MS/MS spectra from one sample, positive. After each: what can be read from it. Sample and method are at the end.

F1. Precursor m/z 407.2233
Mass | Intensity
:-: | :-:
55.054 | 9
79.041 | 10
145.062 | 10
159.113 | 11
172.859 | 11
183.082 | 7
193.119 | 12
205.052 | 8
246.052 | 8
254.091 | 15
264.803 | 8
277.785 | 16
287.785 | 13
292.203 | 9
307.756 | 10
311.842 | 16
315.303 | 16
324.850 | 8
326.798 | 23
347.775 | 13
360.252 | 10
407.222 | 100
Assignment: No confident match or formula. Observed at 176 s. CE 15.

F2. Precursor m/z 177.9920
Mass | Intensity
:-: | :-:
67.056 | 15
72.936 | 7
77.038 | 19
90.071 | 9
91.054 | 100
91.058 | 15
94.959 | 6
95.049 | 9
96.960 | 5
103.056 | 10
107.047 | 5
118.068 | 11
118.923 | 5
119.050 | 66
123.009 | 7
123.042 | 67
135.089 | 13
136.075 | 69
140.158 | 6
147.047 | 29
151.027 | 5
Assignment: Unassigned. Observed at 65 s. CE 15.

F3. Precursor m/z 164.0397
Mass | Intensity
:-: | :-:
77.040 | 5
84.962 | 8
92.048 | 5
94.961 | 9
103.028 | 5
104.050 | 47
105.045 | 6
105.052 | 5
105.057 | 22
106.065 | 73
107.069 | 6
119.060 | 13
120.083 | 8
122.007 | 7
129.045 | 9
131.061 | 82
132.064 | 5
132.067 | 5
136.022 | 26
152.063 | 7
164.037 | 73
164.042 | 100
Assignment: Unassigned. Observed at 149 s. CE 15.

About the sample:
Instrument: Waters SYNAPT G2-S
